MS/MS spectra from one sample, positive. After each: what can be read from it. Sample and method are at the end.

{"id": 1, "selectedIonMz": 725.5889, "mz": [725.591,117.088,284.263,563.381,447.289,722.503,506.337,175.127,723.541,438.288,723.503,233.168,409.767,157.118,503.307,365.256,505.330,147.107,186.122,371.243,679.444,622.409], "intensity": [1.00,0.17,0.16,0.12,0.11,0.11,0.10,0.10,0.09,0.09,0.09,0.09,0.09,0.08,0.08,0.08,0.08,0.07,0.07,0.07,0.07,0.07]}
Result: Tentative composition C41H82NaO8+. Another ion of the same compound would help confirm this. Observed at 10.1 min.

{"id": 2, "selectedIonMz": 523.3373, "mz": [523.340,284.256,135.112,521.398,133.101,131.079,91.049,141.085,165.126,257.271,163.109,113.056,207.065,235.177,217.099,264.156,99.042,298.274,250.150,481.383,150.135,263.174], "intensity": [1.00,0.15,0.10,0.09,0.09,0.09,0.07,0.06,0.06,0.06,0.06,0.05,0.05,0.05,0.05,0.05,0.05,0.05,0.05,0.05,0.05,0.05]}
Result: Low-mass fragments fit 135.112 C5H15N2O2+, 133.101 C10H13+. No formula scored well. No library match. Observed at 10.2 min.

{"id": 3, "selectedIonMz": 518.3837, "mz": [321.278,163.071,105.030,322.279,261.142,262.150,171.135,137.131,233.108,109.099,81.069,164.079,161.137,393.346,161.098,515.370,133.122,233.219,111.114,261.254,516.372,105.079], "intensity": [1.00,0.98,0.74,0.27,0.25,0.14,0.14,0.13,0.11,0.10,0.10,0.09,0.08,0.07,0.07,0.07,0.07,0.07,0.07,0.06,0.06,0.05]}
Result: Low-mass fragments fit 133.122 C7H17O2+, 81.069 C6H9+. No formula scored well. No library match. Observed at 10.2 min.

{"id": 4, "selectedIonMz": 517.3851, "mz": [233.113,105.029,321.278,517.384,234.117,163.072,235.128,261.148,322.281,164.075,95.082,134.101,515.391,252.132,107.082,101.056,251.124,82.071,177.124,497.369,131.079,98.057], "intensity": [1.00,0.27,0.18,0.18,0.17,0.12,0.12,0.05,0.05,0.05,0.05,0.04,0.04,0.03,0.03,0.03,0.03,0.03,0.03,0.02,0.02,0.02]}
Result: Tentative composition C30H54NaO5+. Another ion of the same compound would help confirm this. Observed at 10.3 min.

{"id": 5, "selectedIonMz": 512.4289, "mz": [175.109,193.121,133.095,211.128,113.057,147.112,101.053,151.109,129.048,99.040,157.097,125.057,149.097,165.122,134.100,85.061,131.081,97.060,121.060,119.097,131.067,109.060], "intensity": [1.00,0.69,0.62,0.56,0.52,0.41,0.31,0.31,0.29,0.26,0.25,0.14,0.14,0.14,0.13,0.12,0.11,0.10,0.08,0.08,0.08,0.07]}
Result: Tentative composition C30H58NO5+. This scan alone may not settle the call. Some main peaks are unassigned, so the spectrum may be mixed. Observed at 10.3 min.

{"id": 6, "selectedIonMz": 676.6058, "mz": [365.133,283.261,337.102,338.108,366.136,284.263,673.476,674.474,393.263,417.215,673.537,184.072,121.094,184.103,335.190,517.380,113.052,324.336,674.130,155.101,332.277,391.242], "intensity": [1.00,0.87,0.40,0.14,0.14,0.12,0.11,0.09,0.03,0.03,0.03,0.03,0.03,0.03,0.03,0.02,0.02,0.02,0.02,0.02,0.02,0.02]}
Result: Tentative composition C39H82NO7+. Observed at 10.3 min.

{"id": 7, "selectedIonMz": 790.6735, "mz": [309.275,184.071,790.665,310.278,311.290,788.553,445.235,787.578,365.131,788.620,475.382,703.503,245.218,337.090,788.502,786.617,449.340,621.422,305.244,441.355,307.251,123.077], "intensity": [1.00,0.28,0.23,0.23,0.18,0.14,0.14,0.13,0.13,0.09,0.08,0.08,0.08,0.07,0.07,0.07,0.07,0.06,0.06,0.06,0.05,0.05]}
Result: Tentative composition C45H92NO9+. This scan alone may not settle the call. Some main peaks are unassigned, so the spectrum may be mixed. Observed at 10.4 min.

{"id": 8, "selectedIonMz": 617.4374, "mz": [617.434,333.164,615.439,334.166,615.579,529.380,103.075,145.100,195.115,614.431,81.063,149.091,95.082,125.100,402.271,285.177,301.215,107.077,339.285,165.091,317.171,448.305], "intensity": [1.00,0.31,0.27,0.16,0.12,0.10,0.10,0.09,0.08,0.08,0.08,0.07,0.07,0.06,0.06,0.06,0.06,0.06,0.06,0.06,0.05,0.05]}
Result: Tentative composition C35H62NaO7+. Another ion of the same compound would help confirm this. Observed at 10.4 min.

{"id": 9, "selectedIonMz": 808.6872, "mz": [283.261,284.265,808.679,184.071,806.552,641.513,738.552,365.136,806.665,177.108,805.568,185.069,115.077,333.160,95.067,805.620,125.130,466.199,512.363,219.130,299.206,135.113], "intensity": [1.00,0.27,0.23,0.13,0.13,0.07,0.06,0.05,0.05,0.04,0.04,0.04,0.03,0.03,0.03,0.03,0.03,0.03,0.03,0.03,0.03,0.03], "annotation": ["C18H35O2+","","C45H94NO10+ (precursor)","","","","","","","","","","","","","","","","","","",""]}
Result: [M+NH4]+ of C45H90O10; a weak lead is CCCCCCCCCCCCCCCC(=O)OCCOCCOCCOCCOCCOCCOCCOCCOCCCCCCCCCCCCC or something close to it. This scan alone may not settle the call. (p = 0.70). Observed at 10.5 min.
Chance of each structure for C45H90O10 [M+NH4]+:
- CCCCCCCCCCCCCCCC(=O)OCCOCCOCCOCCOCCOCCOCCOCCOCCCCCCCCCCCCC 0.70
- none of these 0.30

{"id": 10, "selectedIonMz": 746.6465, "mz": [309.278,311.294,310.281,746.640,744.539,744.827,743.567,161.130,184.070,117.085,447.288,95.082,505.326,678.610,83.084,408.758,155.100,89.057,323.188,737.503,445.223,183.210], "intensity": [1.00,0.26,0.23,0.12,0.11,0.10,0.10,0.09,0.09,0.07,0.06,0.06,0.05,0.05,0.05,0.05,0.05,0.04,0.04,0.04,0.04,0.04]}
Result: Formula candidates: C43H88NO8+, score 0.14. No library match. Observed at 10.5 min.

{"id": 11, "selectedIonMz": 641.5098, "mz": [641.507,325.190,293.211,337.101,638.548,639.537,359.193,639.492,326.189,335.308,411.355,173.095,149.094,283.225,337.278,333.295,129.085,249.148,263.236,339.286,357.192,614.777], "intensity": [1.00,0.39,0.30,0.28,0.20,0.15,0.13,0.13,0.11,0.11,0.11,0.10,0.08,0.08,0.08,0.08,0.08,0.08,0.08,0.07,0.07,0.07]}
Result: Ion formula C39H70NaO5+; adduct and structure open. Another ion of the same compound would help confirm this. Observed at 10.6 min.

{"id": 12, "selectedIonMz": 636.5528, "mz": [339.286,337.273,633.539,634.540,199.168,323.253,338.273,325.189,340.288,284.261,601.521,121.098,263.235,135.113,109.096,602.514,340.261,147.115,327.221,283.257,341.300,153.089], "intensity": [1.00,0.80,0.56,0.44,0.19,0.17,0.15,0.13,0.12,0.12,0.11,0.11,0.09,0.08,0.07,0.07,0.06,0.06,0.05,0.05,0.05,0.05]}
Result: Ion formula C39H74NO5+; adduct and structure open. Observed at 10.6 min.

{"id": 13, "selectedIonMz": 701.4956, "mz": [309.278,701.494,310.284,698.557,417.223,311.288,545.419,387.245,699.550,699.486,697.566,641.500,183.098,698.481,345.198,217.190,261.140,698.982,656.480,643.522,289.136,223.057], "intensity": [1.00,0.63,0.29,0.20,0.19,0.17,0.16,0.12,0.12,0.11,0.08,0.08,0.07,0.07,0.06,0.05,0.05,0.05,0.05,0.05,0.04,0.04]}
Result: Tentative composition C42H69O8+. This scan alone may not settle the call. Observed at 10.7 min.

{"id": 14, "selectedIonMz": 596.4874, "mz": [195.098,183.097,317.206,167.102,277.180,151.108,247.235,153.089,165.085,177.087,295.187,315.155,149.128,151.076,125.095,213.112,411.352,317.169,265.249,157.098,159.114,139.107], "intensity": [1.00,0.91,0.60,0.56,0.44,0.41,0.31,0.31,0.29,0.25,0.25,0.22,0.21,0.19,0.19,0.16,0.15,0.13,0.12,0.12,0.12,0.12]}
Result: Ion formula C35H66NO6+; adduct and structure open. This scan alone may not settle the call. Some main peaks are unassigned, so the spectrum may be mixed. Observed at 10.7 min.

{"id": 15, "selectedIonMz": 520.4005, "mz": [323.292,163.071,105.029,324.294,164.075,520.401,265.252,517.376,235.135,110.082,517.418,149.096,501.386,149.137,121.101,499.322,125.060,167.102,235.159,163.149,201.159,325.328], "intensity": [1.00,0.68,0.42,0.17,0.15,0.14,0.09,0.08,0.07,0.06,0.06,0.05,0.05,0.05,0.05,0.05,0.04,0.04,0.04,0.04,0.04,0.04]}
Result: Tentative composition C31H54NO5+. This scan alone may not settle the call. Some main peaks are unassigned, so the spectrum may be mixed. Observed at 10.7 min.

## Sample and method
Sample origin: Homo sapiens
Instrument: maXis
Study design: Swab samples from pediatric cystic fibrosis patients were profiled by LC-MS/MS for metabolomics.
Method: maXis LC-MS/MS
Clinical group: pediatric cystic fibrosis
Dataset: Pediatric CF samples
